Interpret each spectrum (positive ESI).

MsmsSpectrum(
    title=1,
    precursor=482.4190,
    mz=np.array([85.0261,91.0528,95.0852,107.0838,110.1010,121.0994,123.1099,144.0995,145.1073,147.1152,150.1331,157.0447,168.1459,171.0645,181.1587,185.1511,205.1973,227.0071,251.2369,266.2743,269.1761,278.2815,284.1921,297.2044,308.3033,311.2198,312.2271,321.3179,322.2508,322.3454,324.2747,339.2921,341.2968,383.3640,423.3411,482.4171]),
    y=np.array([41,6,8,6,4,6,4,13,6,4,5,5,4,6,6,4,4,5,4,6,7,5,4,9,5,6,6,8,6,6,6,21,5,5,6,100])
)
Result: Neutral losses: C3H9N to 423.3411. Small ions: 95.0852 C7H11+. Retention time: 9.7 min.

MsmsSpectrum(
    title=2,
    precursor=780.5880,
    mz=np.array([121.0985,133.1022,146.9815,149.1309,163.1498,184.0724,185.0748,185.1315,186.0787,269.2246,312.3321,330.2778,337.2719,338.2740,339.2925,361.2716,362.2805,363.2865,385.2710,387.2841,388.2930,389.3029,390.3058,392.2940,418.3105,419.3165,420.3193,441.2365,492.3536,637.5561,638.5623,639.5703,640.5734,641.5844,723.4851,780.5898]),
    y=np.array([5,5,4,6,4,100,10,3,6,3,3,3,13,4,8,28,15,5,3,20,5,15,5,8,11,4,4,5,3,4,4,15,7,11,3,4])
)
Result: Ion formula probably C45H83NO7P+. Likely class: Glycerophospholipids. Retention time: 9.7 min.
Peak formulas, by exact mass: 149.1309: C11H17+; 337.2719: C21H37O3+; 361.2716: C23H37O3+; 387.2841: C25H39O3+; 388.2930: C21H43NO3P+; 389.3029: C25H41O3+; 392.2940: C27H38NO+; 420.3193: C22H47NO4P+; 441.2365: C23H38O6P+; 637.5561: C43H73O3+ (C2H10NO4P lost); 639.5703: C43H75O3+ (C2H8NO4P lost); 641.5844: C43H77O3+ (C2H6NO4P lost); 780.5898: precursor

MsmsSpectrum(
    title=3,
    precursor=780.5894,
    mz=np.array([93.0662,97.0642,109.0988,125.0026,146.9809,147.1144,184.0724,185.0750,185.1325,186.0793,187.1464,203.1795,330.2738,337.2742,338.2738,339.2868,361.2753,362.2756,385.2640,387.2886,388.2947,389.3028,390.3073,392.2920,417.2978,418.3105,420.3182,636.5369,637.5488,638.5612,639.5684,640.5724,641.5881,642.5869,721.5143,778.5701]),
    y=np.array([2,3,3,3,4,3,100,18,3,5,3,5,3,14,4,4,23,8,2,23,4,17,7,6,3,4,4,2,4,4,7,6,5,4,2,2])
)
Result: Ion formula probably C45H83NO7P+. Likely class: Glycerophospholipids. Retention time: 9.8 min.
Peak formulas, by exact mass: 203.1795: C15H23+; 387.2886: C25H39O3+; 389.3028: C25H41O3+; 639.5684: C43H75O3+ (C2H8NO4P lost); 640.5724: C39H79NO3P+ (C6H4O4 lost)

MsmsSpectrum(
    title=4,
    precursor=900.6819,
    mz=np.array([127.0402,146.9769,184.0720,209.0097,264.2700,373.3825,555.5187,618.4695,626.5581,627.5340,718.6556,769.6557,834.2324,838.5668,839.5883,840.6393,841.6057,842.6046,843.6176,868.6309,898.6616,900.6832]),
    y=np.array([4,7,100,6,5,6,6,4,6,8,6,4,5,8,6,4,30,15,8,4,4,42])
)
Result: Ion formula probably C54H95NO7P+. This scan alone may not settle the call. Retention time: 9.9 min.
Peak formulas, by exact mass: 373.3825: C27H49+; 841.6057: C51H86O7P+ (C3H9N lost); 842.6046: C50H85NO7P+ (C4H10 lost); 843.6176: C51H88O7P+ (C3H7N lost); 900.6832: precursor

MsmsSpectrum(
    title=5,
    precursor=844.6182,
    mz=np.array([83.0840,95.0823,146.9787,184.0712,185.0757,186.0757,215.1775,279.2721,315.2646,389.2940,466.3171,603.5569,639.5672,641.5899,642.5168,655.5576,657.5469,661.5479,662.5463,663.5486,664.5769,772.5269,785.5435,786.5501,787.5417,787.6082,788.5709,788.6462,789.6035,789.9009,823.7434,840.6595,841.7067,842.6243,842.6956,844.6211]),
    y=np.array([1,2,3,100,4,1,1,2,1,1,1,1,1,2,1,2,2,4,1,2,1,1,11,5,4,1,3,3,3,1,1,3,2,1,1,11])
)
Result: Ion formula probably C48H88NNaO7P+. Retention time: 9.9 min.
Peak formulas, by exact mass: 785.5435: C45H79NaO7P+ (C3H9N lost); 844.6211: precursor

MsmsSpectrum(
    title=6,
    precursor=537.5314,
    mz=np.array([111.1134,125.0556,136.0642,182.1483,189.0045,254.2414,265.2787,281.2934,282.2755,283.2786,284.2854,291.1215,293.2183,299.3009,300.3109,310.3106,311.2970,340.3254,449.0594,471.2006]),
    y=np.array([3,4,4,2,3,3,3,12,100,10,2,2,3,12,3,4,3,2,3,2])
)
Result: [M+H]+ of C34H68N2O2; a weak lead is N-[2-(hexadecanoylamino)ethyl]hexadecanamide, CCCCCCCCCCCCCCCC(=O)NCCNC(=O)CCCCCCCCCCCCCCC or something close to it. Likely class: Fatty Acyls. This scan alone may not settle the call. Retention time: 10.0 min.
Peak formulas, by exact mass: 281.2934: C18H37N2+; 282.2755: C18H36NO+; 310.3106: C20H40NO+
Structure candidates for C34H68N2O2 [M+H]+, most likely first: 53% N-[2-(hexadecanoylamino)ethyl]hexadecanamide, CCCCCCCCCCCCCCCC(=O)NCCNC(=O)CCCCCCCCCCCCCCC; 47% something else

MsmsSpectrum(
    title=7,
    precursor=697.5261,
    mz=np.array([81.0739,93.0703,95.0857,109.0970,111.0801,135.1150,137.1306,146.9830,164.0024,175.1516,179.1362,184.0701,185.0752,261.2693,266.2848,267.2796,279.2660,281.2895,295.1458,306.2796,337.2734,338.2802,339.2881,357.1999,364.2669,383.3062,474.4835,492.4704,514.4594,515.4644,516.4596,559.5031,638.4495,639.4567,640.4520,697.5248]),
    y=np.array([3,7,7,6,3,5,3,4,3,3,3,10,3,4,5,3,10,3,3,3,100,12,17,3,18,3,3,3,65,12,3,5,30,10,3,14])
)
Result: Ion formula C37H75N2NaO6P+; adduct and structure open. Retention time: 10.0 min.
Peak formulas, by exact mass: 93.0703: C7H9+; 95.0857: C7H11+; 135.1150: C10H15+; 146.9830: C4H4O4P+; 638.4495: C34H66NNaO6P+ (C3H9N lost); 697.5248: precursor

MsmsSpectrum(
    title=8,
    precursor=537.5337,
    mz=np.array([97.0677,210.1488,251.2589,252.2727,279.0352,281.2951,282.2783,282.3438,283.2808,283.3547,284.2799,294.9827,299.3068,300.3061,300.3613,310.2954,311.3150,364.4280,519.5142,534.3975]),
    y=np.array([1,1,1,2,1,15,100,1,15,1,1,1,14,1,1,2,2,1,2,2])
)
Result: [M+H]+ of C34H68N2O2; a weak lead is N-[2-(hexadecanoylamino)ethyl]hexadecanamide, CCCCCCCCCCCCCCCC(=O)NCCNC(=O)CCCCCCCCCCCCCCC or something close to it. Likely class: Fatty Acyls. This scan alone may not settle the call. Retention time: 10.1 min.
Peak formulas, by exact mass: 281.2951: C18H37N2+; 282.2783: C18H36NO+
Structure candidates for C34H68N2O2 [M+H]+, most likely first: 59% N-[2-(hexadecanoylamino)ethyl]hexadecanamide, CCCCCCCCCCCCCCCC(=O)NCCNC(=O)CCCCCCCCCCCCCCC; 41% something else

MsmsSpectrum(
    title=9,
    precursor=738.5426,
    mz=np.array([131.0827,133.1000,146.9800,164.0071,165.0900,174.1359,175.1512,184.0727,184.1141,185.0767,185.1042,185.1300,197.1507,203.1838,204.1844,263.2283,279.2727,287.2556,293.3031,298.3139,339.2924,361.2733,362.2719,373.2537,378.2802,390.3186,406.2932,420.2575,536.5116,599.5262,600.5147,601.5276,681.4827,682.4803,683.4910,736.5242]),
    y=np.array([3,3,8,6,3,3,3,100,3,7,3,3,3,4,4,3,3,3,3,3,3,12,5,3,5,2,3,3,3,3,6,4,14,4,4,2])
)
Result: Probably PC O-34:5, C42H76NO7P, as [M+H]+. Retention time: 10.1 min.
Peak formulas, by exact mass: 601.5276: C36H74O4P+ (C6H3NO3 lost); 681.4827: C39H70O7P+ (C3H7N lost)

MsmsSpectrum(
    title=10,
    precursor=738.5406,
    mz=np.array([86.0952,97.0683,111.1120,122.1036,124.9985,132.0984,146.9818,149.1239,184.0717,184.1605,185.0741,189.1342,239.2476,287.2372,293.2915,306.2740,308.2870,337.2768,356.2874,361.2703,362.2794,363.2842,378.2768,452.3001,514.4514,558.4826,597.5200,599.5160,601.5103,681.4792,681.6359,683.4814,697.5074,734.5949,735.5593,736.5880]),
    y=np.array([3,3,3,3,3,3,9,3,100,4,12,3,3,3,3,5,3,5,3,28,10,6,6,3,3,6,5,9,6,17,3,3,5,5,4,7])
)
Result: Probably PC O-34:5, C42H76NO7P, as [M+H]+. Retention time: 10.2 min.
Peak formulas, by exact mass: 146.9818: C4H4O4P+; 361.2703: C23H37O3+; 363.2842: C23H39O3+; 558.4826: C36H64NO3+ (C6H13O4P lost); 597.5200: C40H69O3+ (C2H8NO4P lost); 681.4792: C39H70O7P+ (C3H7N lost); 697.5074: C40H74O7P+ (C2H3N lost)

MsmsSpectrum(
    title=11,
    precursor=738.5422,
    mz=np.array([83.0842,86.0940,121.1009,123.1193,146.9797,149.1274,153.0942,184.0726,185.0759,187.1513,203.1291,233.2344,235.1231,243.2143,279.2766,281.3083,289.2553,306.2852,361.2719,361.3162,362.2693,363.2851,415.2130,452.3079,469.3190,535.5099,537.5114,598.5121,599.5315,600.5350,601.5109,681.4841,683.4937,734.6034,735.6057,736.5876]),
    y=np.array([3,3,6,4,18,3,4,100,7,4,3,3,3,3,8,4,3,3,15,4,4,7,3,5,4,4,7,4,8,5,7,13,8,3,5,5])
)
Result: C42H77NO7P+; most likely C42H76NO7P as [M+H]+. No structure assigned. Likely class: Glycerophospholipids. Retention time: 10.3 min.
Peak formulas, by exact mass: 121.1009: C9H13+; 361.2719: C23H37O3+; 363.2851: C23H39O3+; 452.3079: C22H47NO6P+; 681.4841: C39H70O7P+ (C3H7N lost); 683.4937: C39H72O7P+ (C3H5N lost)

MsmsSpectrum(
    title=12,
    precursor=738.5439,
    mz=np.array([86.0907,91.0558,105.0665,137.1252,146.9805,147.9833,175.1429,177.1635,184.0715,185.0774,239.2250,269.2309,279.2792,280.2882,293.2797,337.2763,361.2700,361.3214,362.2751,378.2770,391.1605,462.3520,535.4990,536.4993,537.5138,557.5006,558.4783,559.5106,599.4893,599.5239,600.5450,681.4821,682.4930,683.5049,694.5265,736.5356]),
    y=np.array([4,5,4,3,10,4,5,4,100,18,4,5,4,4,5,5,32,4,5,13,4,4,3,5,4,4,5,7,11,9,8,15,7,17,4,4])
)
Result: A weak lead: PC O-34:5, C42H76NO7P, [M+H]+. Retention time: 10.3 min.
Peak formulas, by exact mass: 177.1635: C13H21+; 293.2797: C20H37O+; 361.2700: C23H37O3+; 536.4993: C34H66NO3+; 681.4821: C39H70O7P+ (C3H7N lost)

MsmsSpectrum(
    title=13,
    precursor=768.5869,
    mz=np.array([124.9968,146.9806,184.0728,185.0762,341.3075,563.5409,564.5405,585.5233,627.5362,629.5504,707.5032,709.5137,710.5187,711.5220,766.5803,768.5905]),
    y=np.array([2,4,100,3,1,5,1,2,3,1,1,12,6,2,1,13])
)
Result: Ion formula probably C44H83NO7P+. This scan alone may not settle the call. Retention time: 10.3 min.
Peak formulas, by exact mass: 709.5137: C41H74O7P+ (C3H9N lost); 768.5905: precursor

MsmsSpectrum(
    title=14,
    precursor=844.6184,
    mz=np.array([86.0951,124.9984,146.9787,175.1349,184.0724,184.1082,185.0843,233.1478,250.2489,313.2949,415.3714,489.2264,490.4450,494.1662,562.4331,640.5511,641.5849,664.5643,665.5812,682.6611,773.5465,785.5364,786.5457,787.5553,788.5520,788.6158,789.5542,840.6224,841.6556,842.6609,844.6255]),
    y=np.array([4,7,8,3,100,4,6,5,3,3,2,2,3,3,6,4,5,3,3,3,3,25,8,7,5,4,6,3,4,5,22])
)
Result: Ion formula probably C48H88NNaO7P+. Retention time: 10.4 min.
Peak formulas, by exact mass: 86.0951: C5H12N+; 233.1478: C13H22NaO2+; 785.5364: C45H79NaO7P+ (C3H9N lost); 787.5553: C45H81NaO7P+ (C3H7N lost); 788.5520: C44H80NNaO7P+ (C4H8 lost)

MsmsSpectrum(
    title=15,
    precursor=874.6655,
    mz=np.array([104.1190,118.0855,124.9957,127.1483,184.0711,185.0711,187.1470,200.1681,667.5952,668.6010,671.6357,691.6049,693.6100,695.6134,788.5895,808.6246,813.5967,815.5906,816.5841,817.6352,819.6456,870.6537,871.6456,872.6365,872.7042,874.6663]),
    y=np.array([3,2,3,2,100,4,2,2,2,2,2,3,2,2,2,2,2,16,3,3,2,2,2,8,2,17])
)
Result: Probably PC O-44:7, C52H92NO7P, as [M+H]+. This scan alone may not settle the call. Retention time: 10.5 min.
Peak formulas, by exact mass: 815.5906: C49H84O7P+ (C3H9N lost); 874.6663: precursor

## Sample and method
Source: Homo sapiens
Mass spectrometer: maXis
This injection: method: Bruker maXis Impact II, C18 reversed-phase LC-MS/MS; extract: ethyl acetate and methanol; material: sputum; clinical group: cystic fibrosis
Project: Longitudinal CF Sputum Samples
Accession: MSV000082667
